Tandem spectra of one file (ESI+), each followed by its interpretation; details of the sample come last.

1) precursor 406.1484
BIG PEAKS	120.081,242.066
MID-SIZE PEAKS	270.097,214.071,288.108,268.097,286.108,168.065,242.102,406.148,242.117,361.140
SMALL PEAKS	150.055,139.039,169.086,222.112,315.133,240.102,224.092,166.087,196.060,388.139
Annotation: Best ion formula, uncertain: C20H24NO8+. Retention 3.0 min.
Peaks:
  120.081 = C8H10N+
  139.039 = C7H7O3+
  150.055 = C8H8NO2+
  166.087 = C9H12NO2+
  168.065 = C8H10NO3+
  169.086 = C9H13O3+
  196.060 = C9H10NO4+
  214.071 = C9H12NO5+
  222.112 = C12H16NO3+
  224.092 = C11H14NO4+
  240.102 = C15H14NO2+
  242.066 = C10H12NO6+
  242.102 = C11H16NO5+
  242.117 = C15H16NO2+
  268.097 = C16H14NO3+
  270.097 = C12H16NO6+
  286.108 = C16H16NO4+
  288.108 = C12H18NO7+
  388.139 = C20H22NO7+
  406.148 = C20H24NO8+ (precursor)

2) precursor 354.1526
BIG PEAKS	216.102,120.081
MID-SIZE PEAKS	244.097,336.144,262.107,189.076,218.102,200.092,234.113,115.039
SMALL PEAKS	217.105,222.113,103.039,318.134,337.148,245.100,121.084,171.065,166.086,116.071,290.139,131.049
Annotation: Formula candidates: C15H25NNaO7+ (score 0.89, explains 83%). Top candidate: [M+Na]+ of C15H25NO7. Under C15H25NNaO7+: assigned ions: 262.107 C14H16NO4+, 244.097 C14H14NO3+, 234.113 C13H16NO3+, 222.113 C12H16NO3+, 218.102 C9H16NO5+, 216.102 C13H14NO2+, 200.092 C9H14NO4+, 189.076 C8H13O5+, 120.081 C8H10N+, 115.039 C5H7O3+, 103.039 C4H7O3+. Retention 2.9 min.

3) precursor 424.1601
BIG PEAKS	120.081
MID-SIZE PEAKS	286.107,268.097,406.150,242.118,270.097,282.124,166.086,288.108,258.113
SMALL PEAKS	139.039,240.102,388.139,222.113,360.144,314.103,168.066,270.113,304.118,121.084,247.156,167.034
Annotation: Ion C20H26NO9+, likely [M+H]+ of C20H25NO9; structure open. Likely class: Carboxylic acids and derivatives. Retention 3.0 min.
Peaks:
  120.081 = C8H10N+
  139.039 = C7H7O3+
  166.086 = C9H12NO2+
  167.034 = C8H7O4+
  168.066 = C8H10NO3+
  222.113 = C12H16NO3+
  240.102 = C15H14NO2+
  242.118 = C15H16NO2+
  258.113 = C15H16NO3+
  270.097 = C12H16NO6+
  270.113 = C16H16NO3+
  286.107 = C16H16NO4+
  288.108 = C12H18NO7+
  304.118 = C16H18NO5+
  314.103 = C17H16NO5+
  360.144 = C19H22NO6+
  388.139 = C20H22NO7+
  406.150 = C20H24NO8+

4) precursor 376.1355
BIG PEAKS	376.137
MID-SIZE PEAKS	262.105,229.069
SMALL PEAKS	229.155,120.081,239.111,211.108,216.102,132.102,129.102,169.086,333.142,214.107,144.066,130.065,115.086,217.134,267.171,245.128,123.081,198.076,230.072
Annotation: Best ion formula, uncertain: C17H23NNaO7+. Retention 3.0 min.
Peaks:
  120.081 = C8H10N+
  123.081 = C8H11O+
  130.065 = C9H8N+
  132.102 = C6H14NO2+
  144.066 = C6H10NO3+
  169.086 = C9H13O3+
  198.076 = C9H12NO4+
  214.107 = C10H16NO4+
  216.102 = C13H14NO2+
  229.069 = C8H14NaO6+
  262.105 = C12H17NNaO4+
  376.137 = C17H23NNaO7+ (precursor)

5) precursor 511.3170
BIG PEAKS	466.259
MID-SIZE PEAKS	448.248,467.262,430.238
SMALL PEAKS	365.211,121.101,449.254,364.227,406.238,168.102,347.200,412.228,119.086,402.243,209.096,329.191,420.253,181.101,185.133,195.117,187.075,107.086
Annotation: Neutral losses: C2H7N to 466.259. Formula candidates: C30H43N2O5+ (score 0.51, explains 85%). Under C30H43N2O5+: main product ions: 466.259 C28H36NO5+, 448.248 C28H34NO4+, 430.238 C28H32NO3+, 412.228 C28H30NO2+, 406.238 C26H32NO3+, 402.243 C27H32NO2+, 365.211 C24H29O3+, 364.227 C24H30NO2+, 347.200 C24H27O2+, 209.096 C15H13O+, 168.102 C9H14NO2+, 121.101 C9H13+, 119.086 C9H11+. Retention 5.1 min.

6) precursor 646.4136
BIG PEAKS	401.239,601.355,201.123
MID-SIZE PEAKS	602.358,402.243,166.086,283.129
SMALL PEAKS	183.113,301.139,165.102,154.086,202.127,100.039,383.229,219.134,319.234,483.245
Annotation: Ion C29H56N7O9+, likely [M+H]+ of C29H55N7O9; structure open. Retention 2.9 min.
Peaks:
  165.102 = C9H13N2O+
  166.086 = C9H12NO2+
  183.113 = C9H15N2O2+
  201.123 = C9H17N2O3+
  283.129 = C13H19N2O5+
  301.139 = C13H21N2O6+
  401.239 = C18H33N4O6+
  601.355 = C27H49N6O9+

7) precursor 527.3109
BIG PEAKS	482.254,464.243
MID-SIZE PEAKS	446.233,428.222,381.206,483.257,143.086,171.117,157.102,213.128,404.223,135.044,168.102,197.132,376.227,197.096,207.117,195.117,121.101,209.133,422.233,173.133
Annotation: Neutral losses: C2H7N to 482.254. By mass alone: 173.133 C13H17+, 171.117 C13H15+, 157.102 C12H13+, 143.086 C11H11+, 121.101 C9H13+. Formula candidates: C30H43N2O6+ (score 0.24, explains 91%). Retention 5.0 min.

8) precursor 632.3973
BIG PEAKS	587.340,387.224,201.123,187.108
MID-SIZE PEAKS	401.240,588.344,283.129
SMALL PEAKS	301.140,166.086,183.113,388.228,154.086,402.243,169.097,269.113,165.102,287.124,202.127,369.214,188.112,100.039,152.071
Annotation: Neutral losses: C2H7N to 587.340. By mass alone: 154.086 C8H12NO2+. Retention 2.7 min.

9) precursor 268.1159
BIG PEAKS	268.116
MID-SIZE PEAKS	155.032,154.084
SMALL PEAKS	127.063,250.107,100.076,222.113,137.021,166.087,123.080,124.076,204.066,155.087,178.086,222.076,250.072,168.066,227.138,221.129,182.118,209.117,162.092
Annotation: Best ion formula, uncertain: C11H19NNaO5+. Retention 2.6 min.
Peaks:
  100.076 = C5H10NO+
  123.080 = C8H11O+
  124.076 = C7H10NO+
  137.021 = C5H6NaO3+
  154.084 = C6H13NNaO2+
  155.032 = C5H8NaO4+
  162.092 = C10H12NO+
  166.087 = C9H12NO2+
  168.066 = C8H10NO3+
  178.086 = C10H12NO2+
  182.118 = C10H16NO2+
  268.116 = C11H19NNaO5+ (precursor)

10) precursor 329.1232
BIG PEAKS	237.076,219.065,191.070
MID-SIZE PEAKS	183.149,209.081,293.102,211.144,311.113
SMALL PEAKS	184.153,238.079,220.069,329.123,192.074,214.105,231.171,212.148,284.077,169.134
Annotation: Ion C15H21O8+, likely [M+H]+ of C15H20O8; structure open. Retention 2.2 min.
Peaks:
  191.070 = C11H11O3+
  209.081 = C11H13O4+
  219.065 = C12H11O4+
  237.076 = C12H13O5+
  293.102 = C15H17O6+
  311.113 = C15H19O7+
  329.123 = C15H21O8+ (precursor)

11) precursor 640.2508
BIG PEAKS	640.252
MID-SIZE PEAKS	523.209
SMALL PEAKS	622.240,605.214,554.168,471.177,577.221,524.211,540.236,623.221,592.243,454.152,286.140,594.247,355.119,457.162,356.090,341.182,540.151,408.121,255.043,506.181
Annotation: Neutral losses: H2O to 622.240, H2O + NH3 to 605.214, CH2O2 to 594.247. Formula candidates: C32H38N3O11+ (score 0.56, explains 90%); C33H42N3O6S2+ (score 0.26, explains 95%). Top candidate: [M+H]+ of C32H37N3O11. Under C32H38N3O11+: main product ions: 622.240 C32H36N3O10+, 605.214 C32H33N2O10+, 594.247 C31H36N3O9+, 554.168 C28H28NO11+, 540.236 C28H34N3O8+, 540.151 C27H26NO11+, 523.209 C28H31N2O8+, 506.181 C28H28NO8+, 471.177 C24H27N2O8+, 457.162 C23H25N2O8+, 454.152 C24H24NO8+, 355.119 C20H19O6+, 341.182 C14H29O9+, 286.140 C12H20N3O5+. Retention 2.0 min.

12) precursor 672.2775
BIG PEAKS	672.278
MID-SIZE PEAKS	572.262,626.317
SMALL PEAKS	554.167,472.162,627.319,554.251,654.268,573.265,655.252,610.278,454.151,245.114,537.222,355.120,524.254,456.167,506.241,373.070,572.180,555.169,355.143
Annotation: Neutral losses: NH3 to 655.252, H2O to 654.268. Retention 1.8 min.

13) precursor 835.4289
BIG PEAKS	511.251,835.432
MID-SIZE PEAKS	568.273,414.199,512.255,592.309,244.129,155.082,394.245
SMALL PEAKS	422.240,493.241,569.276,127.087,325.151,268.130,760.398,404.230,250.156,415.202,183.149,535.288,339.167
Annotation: Best ion formula, uncertain: C37H59N10O12+. Retention 2.1 min.
Peaks:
  127.087 = C6H11N2O+
  155.082 = C7H11N2O2+
  244.129 = C10H18N3O4+
  250.156 = C13H20N3O2+
  568.273 = C24H38N7O9+
  760.398 = C35H54N9O10+
  835.432 = C37H59N10O12+ (precursor)

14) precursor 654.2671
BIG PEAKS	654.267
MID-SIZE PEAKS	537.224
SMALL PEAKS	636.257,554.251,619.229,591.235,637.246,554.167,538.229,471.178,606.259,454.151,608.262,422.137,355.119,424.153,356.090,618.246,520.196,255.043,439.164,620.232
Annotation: Neutral losses: H2O to 636.257, H2O + NH3 to 619.229, CH2O2 to 608.262. Formula candidates: C33H40N3O11+ (score 0.15, explains 95%). Retention 2.3 min.

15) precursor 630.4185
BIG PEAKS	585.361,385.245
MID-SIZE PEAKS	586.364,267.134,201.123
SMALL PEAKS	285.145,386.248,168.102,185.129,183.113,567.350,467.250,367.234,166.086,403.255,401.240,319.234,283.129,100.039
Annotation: Best ion formula, uncertain: C29H56N7O8+. Retention 2.8 min.
Peaks:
  168.102 = C9H14NO2+
  183.113 = C9H15N2O2+
  185.129 = C9H17N2O2+
  201.123 = C9H17N2O3+
  267.134 = C13H19N2O4+
  285.145 = C13H21N2O5+
  385.245 = C18H33N4O5+
  567.350 = C27H47N6O7+
  585.361 = C27H49N6O8+

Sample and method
Sample origin: Streptomyces sp. BK387
Instrument: Q Exactive
Study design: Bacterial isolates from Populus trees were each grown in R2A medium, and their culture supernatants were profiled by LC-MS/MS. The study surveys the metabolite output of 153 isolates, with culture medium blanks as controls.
Material: culture supernatant
Method: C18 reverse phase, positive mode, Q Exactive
Strain: Streptomyces sp. BK387
Medium: R2A
Extract: methanol-water (1:1)
Title: Populus trees 153 microbial isolates
